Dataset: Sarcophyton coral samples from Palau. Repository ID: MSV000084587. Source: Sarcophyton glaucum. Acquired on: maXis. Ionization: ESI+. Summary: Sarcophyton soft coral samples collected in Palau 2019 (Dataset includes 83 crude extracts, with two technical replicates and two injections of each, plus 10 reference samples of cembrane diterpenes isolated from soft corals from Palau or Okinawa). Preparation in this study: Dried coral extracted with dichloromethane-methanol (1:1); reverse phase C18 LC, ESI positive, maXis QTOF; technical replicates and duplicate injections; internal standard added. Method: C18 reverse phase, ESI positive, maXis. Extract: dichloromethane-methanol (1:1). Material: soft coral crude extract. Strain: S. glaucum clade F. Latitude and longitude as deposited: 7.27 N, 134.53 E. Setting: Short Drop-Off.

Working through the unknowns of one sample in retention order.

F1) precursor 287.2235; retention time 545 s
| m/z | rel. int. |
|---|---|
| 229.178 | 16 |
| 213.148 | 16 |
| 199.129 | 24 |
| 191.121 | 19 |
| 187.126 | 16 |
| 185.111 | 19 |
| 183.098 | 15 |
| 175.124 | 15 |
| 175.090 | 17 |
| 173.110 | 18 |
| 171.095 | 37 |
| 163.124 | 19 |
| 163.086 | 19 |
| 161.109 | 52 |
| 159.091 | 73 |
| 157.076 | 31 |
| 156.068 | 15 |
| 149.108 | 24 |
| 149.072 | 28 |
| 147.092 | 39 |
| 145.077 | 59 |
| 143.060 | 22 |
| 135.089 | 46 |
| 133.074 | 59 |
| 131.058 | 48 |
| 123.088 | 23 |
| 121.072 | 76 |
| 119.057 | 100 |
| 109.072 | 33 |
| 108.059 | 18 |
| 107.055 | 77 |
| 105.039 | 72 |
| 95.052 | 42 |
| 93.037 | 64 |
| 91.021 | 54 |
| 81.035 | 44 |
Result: Fragments with one fitting formula: 157.076 C10H9N2+, 149.108 C9H13N2+, 143.060 C9H7N2+.

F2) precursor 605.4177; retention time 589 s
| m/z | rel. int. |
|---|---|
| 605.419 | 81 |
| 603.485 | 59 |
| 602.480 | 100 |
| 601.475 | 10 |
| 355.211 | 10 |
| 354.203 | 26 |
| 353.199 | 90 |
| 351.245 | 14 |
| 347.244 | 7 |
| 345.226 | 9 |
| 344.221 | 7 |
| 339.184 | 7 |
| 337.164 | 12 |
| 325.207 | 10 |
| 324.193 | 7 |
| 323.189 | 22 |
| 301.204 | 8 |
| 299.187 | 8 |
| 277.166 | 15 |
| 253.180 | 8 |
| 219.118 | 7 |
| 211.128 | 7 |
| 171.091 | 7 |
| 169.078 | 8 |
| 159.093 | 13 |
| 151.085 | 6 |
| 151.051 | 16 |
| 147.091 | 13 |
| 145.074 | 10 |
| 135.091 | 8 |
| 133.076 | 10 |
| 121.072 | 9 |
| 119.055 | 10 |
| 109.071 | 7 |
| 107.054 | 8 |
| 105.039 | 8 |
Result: Fragments with one fitting formula: 171.091 C11H11N2+.

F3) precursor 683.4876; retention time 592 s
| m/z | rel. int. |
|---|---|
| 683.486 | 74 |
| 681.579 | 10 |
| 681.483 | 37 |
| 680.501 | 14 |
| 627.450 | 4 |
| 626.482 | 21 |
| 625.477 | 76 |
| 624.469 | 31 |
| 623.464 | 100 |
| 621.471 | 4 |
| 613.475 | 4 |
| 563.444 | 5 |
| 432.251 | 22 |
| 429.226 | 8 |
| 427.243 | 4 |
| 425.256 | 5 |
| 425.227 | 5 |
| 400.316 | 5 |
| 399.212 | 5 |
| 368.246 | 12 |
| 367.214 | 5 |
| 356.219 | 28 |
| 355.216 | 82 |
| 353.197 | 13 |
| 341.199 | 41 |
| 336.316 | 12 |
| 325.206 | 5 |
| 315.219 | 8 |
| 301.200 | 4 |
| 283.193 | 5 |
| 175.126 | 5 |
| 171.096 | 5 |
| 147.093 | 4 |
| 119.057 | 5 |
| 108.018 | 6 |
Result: Ion formula probably C40H68NaO7+.

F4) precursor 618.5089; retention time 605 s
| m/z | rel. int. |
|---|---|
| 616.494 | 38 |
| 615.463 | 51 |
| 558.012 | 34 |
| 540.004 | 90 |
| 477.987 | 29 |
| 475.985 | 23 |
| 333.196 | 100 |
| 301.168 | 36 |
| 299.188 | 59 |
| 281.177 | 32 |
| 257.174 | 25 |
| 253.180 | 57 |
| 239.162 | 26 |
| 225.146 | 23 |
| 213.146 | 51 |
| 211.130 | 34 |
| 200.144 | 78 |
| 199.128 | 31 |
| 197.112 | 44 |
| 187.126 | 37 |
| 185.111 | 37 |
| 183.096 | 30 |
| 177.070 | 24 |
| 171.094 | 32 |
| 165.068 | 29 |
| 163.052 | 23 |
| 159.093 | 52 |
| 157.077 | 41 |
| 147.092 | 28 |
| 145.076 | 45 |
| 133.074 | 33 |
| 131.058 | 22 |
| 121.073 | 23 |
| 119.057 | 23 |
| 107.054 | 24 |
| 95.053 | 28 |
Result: Fragments with one fitting formula: 145.076 C9H9N2+.

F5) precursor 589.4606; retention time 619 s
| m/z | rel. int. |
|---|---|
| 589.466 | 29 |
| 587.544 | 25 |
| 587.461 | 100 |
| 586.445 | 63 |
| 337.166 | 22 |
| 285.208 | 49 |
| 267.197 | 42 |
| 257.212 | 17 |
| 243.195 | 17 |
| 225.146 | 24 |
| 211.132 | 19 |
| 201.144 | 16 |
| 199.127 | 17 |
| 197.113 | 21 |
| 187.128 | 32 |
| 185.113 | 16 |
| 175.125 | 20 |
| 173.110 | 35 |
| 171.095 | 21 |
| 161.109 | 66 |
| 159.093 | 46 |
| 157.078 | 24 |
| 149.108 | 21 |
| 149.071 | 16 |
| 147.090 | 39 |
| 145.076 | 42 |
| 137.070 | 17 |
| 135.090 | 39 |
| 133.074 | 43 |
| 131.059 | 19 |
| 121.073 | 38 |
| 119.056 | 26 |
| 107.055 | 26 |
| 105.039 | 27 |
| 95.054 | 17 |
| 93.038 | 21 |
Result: Fragments with one fitting formula: 145.076 C9H9N2+.

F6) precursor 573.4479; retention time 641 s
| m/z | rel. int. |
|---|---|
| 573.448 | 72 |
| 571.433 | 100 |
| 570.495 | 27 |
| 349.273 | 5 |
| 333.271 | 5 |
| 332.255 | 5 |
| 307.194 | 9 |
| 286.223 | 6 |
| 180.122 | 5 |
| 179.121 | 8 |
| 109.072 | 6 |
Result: Tentative formulas, best first: C31H61N2O7+ (46% of fragment height).

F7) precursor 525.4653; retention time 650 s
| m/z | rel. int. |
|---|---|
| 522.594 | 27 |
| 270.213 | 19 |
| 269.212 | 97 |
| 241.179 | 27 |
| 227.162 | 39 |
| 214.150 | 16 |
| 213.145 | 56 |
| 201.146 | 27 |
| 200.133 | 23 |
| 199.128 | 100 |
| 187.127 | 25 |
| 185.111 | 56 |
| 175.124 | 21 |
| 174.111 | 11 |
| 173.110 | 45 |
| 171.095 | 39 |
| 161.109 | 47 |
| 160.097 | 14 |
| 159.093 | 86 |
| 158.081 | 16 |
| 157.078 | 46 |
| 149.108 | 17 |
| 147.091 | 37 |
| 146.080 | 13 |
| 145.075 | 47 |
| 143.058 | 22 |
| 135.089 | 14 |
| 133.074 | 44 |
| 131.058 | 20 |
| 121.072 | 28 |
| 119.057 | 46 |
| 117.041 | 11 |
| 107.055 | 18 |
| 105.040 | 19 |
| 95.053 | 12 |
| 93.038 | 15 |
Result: Fragments with one fitting formula: 149.108 C9H13N2+.

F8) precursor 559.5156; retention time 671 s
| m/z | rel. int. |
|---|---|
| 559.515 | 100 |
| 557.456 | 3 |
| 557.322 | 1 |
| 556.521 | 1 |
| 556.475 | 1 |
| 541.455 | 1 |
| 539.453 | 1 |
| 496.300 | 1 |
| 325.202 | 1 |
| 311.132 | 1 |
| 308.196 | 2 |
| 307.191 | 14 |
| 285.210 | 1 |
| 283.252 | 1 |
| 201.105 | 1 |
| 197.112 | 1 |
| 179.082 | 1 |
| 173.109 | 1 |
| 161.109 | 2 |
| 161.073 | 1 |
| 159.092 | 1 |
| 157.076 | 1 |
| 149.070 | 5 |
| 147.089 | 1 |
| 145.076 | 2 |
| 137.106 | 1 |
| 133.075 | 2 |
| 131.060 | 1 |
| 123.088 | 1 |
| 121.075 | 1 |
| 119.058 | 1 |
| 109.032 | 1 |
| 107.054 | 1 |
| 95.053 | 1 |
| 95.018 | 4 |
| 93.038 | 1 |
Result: Fragments with one fitting formula: 157.076 C10H9N2+, 145.076 C9H9N2+, 131.060 C8H7N2+.

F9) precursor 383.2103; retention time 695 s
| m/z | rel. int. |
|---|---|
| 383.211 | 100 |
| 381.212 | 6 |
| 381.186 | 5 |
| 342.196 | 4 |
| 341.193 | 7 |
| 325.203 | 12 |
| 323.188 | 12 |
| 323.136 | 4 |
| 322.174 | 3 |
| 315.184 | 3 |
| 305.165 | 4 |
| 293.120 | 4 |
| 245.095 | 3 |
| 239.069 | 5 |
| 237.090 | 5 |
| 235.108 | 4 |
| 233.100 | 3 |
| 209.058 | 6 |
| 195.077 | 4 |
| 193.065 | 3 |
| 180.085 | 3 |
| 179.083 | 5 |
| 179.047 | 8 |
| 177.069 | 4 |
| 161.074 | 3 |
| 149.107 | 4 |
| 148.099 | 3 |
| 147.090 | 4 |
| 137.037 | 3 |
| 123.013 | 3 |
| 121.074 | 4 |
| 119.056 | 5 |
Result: Mass differences fit C2H4O2 to 323.188. Fragments with one fitting formula: 149.107 C9H13N2+.
